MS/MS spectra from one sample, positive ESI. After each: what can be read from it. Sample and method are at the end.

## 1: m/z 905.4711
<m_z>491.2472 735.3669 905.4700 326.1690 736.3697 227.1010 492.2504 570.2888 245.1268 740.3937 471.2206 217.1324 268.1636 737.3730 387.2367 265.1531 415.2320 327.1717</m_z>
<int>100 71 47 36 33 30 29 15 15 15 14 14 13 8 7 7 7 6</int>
Tentatively CC(NC(=O)C(NC(=O)C(N)Cc1ccccc1)C(C)C)C(=O)N1CCCC1C(=O)NC(Cc1ccccc1)C(=O)N1CCCC1C(=O)NC(CCC(=O)O)C(=O)NC(C(=O)O)C(C)C or a related isomer (C46H64N8O11, [M+H]+). Class: Carboxylic acids and derivatives. This scan alone may not settle the call. (p = 0.57). Retention time: 4.6 min.
Peaks: 217.1324 = C13H17N2O+ | 905.4700 = precursor
Candidates for C46H64N8O11 [M+H]+, with the chance of each: CC(NC(=O)C(NC(=O)C(N)Cc1ccccc1)C(C)C)C(=O)N1CCCC1C(=O)NC(Cc1ccccc1)C(=O)N1CCCC1C(=O)NC(CCC(=O)O)C(=O)NC(C(=O)O)C(C)C: 0.57 | not listed: 0.43

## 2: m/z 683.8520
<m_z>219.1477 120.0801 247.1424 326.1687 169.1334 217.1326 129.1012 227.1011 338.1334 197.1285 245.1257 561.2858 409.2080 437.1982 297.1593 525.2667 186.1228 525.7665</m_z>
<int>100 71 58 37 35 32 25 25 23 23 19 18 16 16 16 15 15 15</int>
Fragments with one fitting formula: 120.0801 C8H10N+. Possible markers: 120.0801 (phenylalanine immonium). No confident formula. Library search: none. Retention time: 4.5 min.

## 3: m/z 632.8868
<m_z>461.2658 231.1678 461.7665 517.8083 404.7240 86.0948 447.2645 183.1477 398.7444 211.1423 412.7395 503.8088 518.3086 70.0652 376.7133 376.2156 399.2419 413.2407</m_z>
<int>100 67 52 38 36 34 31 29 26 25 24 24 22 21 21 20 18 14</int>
Fragments with one fitting formula: 70.0652 C4H8N+. Possible markers: 70.0652 (proline immonium). No confident formula. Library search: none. Retention time: 4.7 min.

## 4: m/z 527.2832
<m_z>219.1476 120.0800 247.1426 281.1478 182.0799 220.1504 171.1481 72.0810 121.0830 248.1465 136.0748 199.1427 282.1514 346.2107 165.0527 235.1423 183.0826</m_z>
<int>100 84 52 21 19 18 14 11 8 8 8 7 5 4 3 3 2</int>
Tentatively Bilaid B, CC(C)C(NC(=O)C(N)Cc1ccccc1)C(=O)NC(C(=O)NC(Cc1ccc(O)cc1)C(=O)O)C(C)C or a related isomer (C28H38N4O6, [M+H]+). Class: Carboxylic acids and derivatives. (p = 0.64). Retention time: 4.6 min.
Peaks: 72.0810 = C4H10N+ | 120.0800 = C8H10N+ | 136.0748 = C8H10NO+ | 171.1481 = C9H19N2O+ | 182.0799 = C9H12NO3+ | 199.1427 = C10H19N2O2+ | 219.1476 = C13H19N2O+ | 247.1426 = C14H19N2O2+ | 281.1478 = C14H21N2O4+ | 346.2107 = C19H28N3O3+
Candidates for C28H38N4O6 [M+H]+, with the chance of each: Bilaid B, CC(C)C(NC(=O)C(N)Cc1ccccc1)C(=O)NC(C(=O)NC(Cc1ccc(O)cc1)C(=O)O)C(C)C: 0.64 | not listed: 0.36

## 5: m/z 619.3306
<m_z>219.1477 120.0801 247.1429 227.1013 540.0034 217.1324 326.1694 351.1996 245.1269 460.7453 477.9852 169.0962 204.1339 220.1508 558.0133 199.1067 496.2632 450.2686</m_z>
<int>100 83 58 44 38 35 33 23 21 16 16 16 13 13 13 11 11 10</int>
Fragments with one fitting formula: 120.0801 C8H10N+. Possible markers: 120.0801 (phenylalanine immonium). No confident formula. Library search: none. Retention time: 4.5 min.

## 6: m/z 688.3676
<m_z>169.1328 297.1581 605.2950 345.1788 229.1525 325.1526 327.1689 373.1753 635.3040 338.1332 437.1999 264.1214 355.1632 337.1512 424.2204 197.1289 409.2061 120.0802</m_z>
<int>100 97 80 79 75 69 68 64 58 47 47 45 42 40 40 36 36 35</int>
Fragments with one fitting formula: 120.0802 C8H10N+. Possible markers: 120.0802 (phenylalanine immonium). No confident formula. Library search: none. Retention time: 4.5 min.

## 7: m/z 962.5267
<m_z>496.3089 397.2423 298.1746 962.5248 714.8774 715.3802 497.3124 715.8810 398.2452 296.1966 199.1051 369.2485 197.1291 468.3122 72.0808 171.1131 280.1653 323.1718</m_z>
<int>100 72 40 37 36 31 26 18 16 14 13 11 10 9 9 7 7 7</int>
Fragments with one fitting formula: 72.0808 C4H10N+. No confident formula. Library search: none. Retention time: 4.7 min.

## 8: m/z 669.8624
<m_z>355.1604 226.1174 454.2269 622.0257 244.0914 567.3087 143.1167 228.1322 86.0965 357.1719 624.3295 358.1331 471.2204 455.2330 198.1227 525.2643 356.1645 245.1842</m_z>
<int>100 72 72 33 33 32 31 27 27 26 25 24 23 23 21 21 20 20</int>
Fragments with one fitting formula: 86.0965 C5H12N+. Possible markers: 86.0965 (leucine or isoleucine immonium). No confident formula. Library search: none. Retention time: 4.5 min.

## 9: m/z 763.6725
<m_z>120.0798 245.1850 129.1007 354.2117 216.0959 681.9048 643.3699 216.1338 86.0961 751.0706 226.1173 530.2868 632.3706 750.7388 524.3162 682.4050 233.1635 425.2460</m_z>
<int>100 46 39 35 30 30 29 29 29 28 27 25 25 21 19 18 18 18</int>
Fragments with one fitting formula: 120.0798 C8H10N+, 86.0961 C5H12N+. Possible markers: 120.0798 (phenylalanine immonium), 86.0961 (leucine or isoleucine immonium). No confident formula. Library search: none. Retention time: 4.6 min.

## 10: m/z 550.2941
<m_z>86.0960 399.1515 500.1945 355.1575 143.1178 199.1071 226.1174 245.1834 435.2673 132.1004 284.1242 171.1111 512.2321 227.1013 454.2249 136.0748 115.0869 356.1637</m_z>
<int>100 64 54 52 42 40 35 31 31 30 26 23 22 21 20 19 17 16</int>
Fragments with one fitting formula: 143.1178 C7H15N2O+, 115.0869 C5H11N2O+, 86.0960 C5H12N+. Possible markers: 86.0960 (leucine or isoleucine immonium). No confident formula. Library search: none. Retention time: 4.7 min.

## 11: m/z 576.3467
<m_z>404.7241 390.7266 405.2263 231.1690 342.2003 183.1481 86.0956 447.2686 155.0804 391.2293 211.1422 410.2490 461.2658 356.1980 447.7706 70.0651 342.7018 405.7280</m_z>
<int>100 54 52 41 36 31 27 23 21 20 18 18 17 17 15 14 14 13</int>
Fragments with one fitting formula: 86.0956 C5H12N+, 70.0651 C4H8N+. Possible markers: 86.0956 (leucine or isoleucine immonium). No confident formula. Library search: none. Retention time: 4.5 min.

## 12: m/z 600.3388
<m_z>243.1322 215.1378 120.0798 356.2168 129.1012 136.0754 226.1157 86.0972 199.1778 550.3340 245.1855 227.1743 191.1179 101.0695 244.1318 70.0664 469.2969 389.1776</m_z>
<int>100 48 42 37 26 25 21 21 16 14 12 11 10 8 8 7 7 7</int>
Fragments with one fitting formula: 120.0798 C8H10N+, 86.0972 C5H12N+. Possible markers: 120.0798 (phenylalanine immonium), 86.0972 (leucine or isoleucine immonium). No confident formula. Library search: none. Retention time: 4.6 min.

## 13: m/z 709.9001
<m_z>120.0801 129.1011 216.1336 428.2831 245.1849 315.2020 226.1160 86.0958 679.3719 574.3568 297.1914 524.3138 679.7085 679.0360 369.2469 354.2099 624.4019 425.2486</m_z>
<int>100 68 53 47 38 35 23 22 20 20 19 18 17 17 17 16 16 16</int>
Fragments with one fitting formula: 120.0801 C8H10N+, 86.0958 C5H12N+. Possible markers: 120.0801 (phenylalanine immonium), 86.0958 (leucine or isoleucine immonium). No confident formula. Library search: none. Retention time: 4.6 min.

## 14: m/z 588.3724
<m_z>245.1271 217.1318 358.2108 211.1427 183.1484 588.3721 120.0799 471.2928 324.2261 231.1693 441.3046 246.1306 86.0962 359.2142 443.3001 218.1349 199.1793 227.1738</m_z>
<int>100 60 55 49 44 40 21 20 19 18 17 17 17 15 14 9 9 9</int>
Tentatively CCC(C)C(NC(=O)C1CCCN1C(=O)C(N)Cc1ccccc1)C(=O)NC(CC(C)C)C(=O)NC(C(=O)O)C(C)C or a related isomer (C31H49N5O6, [M+H]+). Class: Polypeptides. (p = 0.52). Retention time: 4.6 min.
Peaks: 86.0962 = C5H12N+ | 120.0799 = C8H10N+ | 183.1484 = C10H19N2O+ | 199.1793 = C11H23N2O+ | 231.1693 = C11H23N2O3+ | 245.1271 = C14H17N2O2+ | 324.2261 = C17H30N3O3+ | 358.2108 = C20H28N3O3+ | 441.3046 = C22H41N4O5+ | 443.3001 = C25H39N4O3+ | 471.2928 = C26H39N4O4+ | 588.3721 = precursor
Candidates for C31H49N5O6 [M+H]+, with the chance of each: CCC(C)C(NC(=O)C(NC(=O)C1CCCN1C(=O)C(N)Cc1ccccc1)C(C)CC)C(=O)NC(C(=O)O)C(C)C: 0.15 | CCC(C)C(NC(=O)C1CCCN1C(=O)C(N)Cc1ccccc1)C(=O)NC(CC(C)C)C(=O)NC(C(=O)O)C(C)C: 0.04 | not listed: 0.81

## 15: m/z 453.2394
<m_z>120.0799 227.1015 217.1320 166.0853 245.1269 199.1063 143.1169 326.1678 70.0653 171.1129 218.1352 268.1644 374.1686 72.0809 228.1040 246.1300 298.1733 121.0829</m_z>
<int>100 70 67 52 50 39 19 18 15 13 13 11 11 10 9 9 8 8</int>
Fragments with one fitting formula: 120.0799 C8H10N+, 72.0809 C4H10N+, 70.0653 C4H8N+. Possible markers: 120.0799 (phenylalanine immonium), 70.0653 (proline immonium). No confident formula. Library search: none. Retention time: 4.6 min.

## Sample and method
Source given for the study: food metagenome
Acquired on: maXis
Preparation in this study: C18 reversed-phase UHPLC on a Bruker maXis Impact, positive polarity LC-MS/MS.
Run details: method: maXis Impact C18 RP-UHPLC positive mode; material: cheese, brie; setting: food
Data set: GFOP CMI workshop test data
Tags: CMI workshop
Accession: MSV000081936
